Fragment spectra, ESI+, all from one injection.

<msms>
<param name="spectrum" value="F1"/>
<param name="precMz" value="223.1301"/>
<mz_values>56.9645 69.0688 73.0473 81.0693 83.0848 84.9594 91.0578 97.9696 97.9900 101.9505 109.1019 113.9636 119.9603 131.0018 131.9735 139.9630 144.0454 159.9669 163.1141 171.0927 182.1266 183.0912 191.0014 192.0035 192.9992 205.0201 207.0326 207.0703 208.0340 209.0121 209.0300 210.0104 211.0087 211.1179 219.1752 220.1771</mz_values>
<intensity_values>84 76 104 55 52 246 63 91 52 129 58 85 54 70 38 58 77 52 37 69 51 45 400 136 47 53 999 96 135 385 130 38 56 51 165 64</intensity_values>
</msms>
Low-mass fragments fit 109.1019 C8H13+. tR 1315 s.

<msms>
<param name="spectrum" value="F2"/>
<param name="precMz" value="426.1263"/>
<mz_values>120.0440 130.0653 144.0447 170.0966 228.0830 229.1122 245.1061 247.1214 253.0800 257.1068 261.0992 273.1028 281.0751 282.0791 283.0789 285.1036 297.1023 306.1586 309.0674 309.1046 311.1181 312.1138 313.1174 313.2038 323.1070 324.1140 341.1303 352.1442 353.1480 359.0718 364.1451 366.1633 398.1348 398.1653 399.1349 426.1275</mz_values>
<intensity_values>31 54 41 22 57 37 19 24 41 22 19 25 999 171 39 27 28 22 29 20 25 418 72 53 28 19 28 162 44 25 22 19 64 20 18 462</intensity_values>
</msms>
Ion C25H20N3O2S+, likely [M+H]+ of C25H19N3O2S; structure open. Estimated probability 0.83. tR 1309 s.
Peaks:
130.0653 C9H8N+
144.0447 C9H6NO+
253.0800 C15H13N2S+
281.0751 C16H13N2OS+
312.1138 C20H14N3O+
352.1442 C23H18N3O+ (C2H2OS lost)
426.1275 precursor

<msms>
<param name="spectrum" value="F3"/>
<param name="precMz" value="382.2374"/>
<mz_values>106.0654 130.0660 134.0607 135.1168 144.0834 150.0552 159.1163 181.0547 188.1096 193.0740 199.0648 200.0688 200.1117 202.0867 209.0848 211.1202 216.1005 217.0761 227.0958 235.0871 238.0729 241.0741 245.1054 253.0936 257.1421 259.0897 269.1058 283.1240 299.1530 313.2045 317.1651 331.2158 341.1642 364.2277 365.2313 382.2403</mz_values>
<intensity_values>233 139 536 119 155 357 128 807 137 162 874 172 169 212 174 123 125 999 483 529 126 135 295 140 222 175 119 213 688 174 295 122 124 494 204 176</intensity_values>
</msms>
Composition C24H32NO3+; not identified further. This ion alone may not settle the call. tR 1279 s.

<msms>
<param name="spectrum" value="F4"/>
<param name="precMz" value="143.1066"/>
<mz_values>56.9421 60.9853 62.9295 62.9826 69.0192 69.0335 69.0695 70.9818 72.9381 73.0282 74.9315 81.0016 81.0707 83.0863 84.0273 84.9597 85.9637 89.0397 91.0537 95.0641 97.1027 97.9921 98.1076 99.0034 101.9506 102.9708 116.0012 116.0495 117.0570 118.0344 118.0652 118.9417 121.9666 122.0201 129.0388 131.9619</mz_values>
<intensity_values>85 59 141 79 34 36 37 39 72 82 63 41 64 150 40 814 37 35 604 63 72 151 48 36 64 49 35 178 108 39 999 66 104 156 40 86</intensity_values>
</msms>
Ion C8H15O2+, likely [M+H]+ of C8H14O2; structure open. Some main peaks are unassigned, so the spectrum may be mixed. tR 1278 s.

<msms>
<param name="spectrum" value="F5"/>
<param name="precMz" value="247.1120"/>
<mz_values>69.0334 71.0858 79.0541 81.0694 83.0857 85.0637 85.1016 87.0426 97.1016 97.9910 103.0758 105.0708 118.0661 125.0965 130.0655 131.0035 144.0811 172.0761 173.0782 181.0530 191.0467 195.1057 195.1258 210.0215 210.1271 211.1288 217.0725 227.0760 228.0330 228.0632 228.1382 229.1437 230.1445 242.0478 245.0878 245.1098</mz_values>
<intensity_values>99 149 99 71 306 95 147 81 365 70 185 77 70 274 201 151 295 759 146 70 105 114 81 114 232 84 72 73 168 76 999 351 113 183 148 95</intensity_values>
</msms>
Low-mass fragments fit 125.0965 C8H13O+, 103.0758 C5H11O2+, 97.1016 C7H13+, 85.1016 C6H13+, 83.0857 C6H11+, 81.0694 C6H9+, 79.0541 C6H7+, 71.0858 C5H11+, 69.0334 C4H5O+. tR 1288 s.

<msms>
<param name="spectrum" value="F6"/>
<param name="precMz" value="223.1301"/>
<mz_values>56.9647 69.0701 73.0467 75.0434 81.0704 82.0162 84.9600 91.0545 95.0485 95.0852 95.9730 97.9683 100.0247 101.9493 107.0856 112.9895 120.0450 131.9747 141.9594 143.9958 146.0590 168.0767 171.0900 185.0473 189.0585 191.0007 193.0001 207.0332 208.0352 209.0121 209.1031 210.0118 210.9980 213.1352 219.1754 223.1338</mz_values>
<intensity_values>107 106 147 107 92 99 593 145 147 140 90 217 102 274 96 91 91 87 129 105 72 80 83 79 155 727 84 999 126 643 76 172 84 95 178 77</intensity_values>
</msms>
Low-mass fragments fit 168.0767 C7H10N3O2+, 95.0852 C7H11+, 81.0704 C6H9+, 69.0701 C5H9+. tR 1314 s.

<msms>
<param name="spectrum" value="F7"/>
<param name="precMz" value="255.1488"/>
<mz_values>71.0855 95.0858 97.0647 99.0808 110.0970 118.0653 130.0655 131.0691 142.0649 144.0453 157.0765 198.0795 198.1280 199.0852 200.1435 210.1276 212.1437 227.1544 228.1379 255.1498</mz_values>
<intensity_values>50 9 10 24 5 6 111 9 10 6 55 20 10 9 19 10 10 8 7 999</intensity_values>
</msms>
[M+H]+ of C16H18N2O; a weak lead is Labradorin 2, CCCCCc1ncc(-c2c[nH]c3ccccc23)o1 or something close to it. Likely class: Indoles and derivatives. Estimated probability 0.50. tR 1319 s.
Structure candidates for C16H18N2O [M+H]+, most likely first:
Labradorin 2, CCCCCc1ncc(-c2c[nH]c3ccccc23)o1, p=21%
4-(1H-indol-3-yl)-5-(2-methylpropyl)furan-2-amine, CC(C)Cc1oc(N)cc1-c1c[nH]c2ccccc12, p=5%
not listed, p=74%
Peaks:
71.0855 C5H11+
95.0858 C7H11+
97.0647 C6H9O+
99.0808 C6H11O+
110.0970 C7H12N+
118.0653 C8H8N+
130.0655 C9H8N+
142.0649 C10H8N+
144.0453 C9H6NO+
157.0765 C10H9N2+ (C6H10O lost)
198.0795 C12H10N2O+•
198.1280 C14H16N+ (C2H3NO lost)
200.1435 C14H18N+ (C2HNO lost)
210.1276 C15H16N+ (CH3NO lost)
212.1437 C15H18N+ (HNCO lost)
227.1544 C15H19N2+ (CO lost)
228.1379 C15H18NO+ (HCN lost)
255.1498 precursor

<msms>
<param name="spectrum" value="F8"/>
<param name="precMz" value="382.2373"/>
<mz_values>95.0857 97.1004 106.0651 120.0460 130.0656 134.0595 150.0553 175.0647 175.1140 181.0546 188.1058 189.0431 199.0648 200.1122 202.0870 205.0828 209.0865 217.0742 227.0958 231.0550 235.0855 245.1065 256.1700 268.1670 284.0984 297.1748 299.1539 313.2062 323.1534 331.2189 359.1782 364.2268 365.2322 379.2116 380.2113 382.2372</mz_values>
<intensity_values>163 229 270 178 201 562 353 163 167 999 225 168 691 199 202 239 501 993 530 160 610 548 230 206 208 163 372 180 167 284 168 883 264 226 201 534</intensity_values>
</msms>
Composition C24H32NO3+; not identified further. This ion alone may not settle the call. tR 1281 s.

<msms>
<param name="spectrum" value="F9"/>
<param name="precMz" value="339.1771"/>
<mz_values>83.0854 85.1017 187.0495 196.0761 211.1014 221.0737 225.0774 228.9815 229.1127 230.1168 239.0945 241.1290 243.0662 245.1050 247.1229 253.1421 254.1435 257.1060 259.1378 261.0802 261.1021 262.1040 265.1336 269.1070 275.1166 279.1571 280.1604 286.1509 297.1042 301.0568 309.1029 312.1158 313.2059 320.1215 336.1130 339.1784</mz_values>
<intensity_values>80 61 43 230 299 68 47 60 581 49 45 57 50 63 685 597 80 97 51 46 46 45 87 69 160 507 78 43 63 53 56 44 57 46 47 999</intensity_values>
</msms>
Ion C16H28NaO6+, likely [M+Na]+ of C16H28O6; structure open. tR 1320 s.

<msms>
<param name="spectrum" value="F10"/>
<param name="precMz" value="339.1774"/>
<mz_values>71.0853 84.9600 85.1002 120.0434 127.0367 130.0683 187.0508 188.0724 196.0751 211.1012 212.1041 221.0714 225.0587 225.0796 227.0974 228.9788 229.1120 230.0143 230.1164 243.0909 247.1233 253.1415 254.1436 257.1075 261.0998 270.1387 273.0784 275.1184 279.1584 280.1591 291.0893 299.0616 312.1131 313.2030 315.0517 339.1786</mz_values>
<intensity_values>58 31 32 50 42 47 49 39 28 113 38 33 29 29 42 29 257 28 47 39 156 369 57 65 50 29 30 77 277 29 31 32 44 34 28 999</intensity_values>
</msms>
Ion C16H28NaO6+, likely [M+Na]+ of C16H28O6; structure open. tR 1321 s.

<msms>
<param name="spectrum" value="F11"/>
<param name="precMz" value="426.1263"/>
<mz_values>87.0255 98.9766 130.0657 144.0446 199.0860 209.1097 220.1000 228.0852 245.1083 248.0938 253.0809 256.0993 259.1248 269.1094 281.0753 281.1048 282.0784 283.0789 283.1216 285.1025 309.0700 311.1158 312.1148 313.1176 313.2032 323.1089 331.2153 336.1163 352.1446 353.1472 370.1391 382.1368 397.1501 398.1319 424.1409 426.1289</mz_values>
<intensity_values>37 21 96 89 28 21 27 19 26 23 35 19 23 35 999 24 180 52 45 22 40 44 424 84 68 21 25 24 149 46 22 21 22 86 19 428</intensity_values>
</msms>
Ion C25H20N3O2S+, likely [M+H]+ of C25H19N3O2S; structure open. Estimated probability 0.83. tR 1306 s.
Peaks:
130.0657 C9H8N+
144.0446 C9H6NO+
281.0753 C16H13N2OS+
309.0700 C17H13N2O2S+
352.1446 C23H18N3O+ (C2H2OS lost)
398.1319 C24H20N3OS+ (CO lost)
426.1289 precursor

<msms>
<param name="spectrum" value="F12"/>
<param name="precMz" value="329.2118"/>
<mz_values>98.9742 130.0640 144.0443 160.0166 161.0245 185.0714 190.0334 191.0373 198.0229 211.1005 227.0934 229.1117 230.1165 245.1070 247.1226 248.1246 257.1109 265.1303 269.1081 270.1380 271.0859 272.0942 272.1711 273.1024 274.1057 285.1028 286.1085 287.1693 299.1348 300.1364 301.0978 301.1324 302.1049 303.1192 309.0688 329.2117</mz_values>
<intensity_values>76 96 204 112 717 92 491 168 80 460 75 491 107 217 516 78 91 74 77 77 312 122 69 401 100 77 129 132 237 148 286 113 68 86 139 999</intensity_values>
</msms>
Composition C16H34NaO3S+; not identified further. A better scan would help confirm this. Some main peaks are unassigned, so the spectrum may be mixed. tR 1311 s.

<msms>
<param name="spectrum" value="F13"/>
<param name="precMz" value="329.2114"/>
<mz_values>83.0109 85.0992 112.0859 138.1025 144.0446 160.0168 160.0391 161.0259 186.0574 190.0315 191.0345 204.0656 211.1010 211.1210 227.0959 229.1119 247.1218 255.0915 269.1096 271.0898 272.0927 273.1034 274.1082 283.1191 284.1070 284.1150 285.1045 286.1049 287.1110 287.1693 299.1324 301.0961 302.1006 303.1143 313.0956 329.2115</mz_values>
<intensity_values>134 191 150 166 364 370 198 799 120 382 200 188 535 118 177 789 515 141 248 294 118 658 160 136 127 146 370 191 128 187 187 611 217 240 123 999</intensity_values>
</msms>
Composition C16H34NaO3S+; not identified further. A better scan would help confirm this. Some main peaks are unassigned, so the spectrum may be mixed. tR 1309 s.

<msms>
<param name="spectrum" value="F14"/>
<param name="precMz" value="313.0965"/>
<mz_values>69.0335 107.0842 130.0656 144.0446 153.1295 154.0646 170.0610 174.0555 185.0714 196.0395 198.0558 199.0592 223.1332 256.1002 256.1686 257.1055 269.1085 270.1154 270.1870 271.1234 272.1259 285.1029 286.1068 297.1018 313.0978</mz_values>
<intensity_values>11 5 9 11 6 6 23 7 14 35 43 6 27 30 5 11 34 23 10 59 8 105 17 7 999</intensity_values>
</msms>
Ion C20H13N2O2+, likely [M+H]+ of C20H12N2O2; structure open. Estimated probability 0.71. tR 1304 s.
Structure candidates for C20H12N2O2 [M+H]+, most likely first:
Quinacridone, O=c1c2ccccc2[nH]c2cc3c(=O)c4ccccc4[nH]c3cc12, p=7%
O=C1C=C(c2c[nH]c3ccccc23)C(=O)c2c1[nH]c1ccccc21 (in silico), p=3%
not listed, p=90%
Peaks:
69.0335 C4H5O+
144.0446 C9H6NO+
154.0646 C11H8N+
170.0610 C11H8NO+
174.0555 C10H8NO2+
198.0558 C12H8NO2+
256.1002 C18H12N2+•
269.1085 C19H13N2+ (CO2 lost)
285.1029 C19H13N2O+ (CO lost)
313.0978 precursor

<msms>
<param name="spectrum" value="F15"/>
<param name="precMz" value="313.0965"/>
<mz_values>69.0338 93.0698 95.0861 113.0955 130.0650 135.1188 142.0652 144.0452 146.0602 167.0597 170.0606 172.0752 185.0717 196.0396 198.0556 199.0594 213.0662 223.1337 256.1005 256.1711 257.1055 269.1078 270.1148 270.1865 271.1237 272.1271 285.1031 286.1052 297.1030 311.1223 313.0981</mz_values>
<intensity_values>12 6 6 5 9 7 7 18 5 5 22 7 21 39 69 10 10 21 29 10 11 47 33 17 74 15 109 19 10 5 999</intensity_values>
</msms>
Ion C20H13N2O2+, likely [M+H]+ of C20H12N2O2; structure open. Estimated probability 0.71. tR 1303 s.
Structure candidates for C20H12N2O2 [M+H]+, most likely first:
Quinacridone, O=c1c2ccccc2[nH]c2cc3c(=O)c4ccccc4[nH]c3cc12, p=7%
O=C1C=C(c2c[nH]c3ccccc23)C(=O)c2c1[nH]c1ccccc21 (in silico), p=3%
not listed, p=90%
Peaks:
69.0338 C4H5O+
142.0652 C10H8N+
144.0452 C9H6NO+
170.0606 C11H8NO+
198.0556 C12H8NO2+
213.0662 C12H9N2O2+
256.1005 C18H12N2+•
269.1078 C19H13N2+ (CO2 lost)
285.1031 C19H13N2O+ (CO lost)
313.0981 precursor

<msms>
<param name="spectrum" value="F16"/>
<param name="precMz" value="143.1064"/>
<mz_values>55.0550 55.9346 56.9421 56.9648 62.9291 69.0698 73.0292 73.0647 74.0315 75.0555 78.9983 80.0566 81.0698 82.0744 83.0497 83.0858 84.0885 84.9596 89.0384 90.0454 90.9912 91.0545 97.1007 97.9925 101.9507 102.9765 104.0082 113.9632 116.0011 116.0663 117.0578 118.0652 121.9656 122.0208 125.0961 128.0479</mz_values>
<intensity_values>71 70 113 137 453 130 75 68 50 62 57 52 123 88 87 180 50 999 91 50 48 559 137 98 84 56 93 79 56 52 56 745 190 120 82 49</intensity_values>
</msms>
Ion C8H15O2+, likely [M+H]+ of C8H14O2; structure open. Some main peaks are unassigned, so the spectrum may be mixed. tR 1275 s.

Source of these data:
Organism: Pseudomonas putida
MS platform: maXis
Preparation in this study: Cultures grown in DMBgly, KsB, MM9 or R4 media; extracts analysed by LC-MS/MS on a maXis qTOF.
Sample metadata: strain: BW11M1; medium: DMBgly
Data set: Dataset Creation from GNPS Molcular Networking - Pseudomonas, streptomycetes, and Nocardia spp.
Keywords: paired omics, Pseudomonas, Nocardia, Streptomycetes
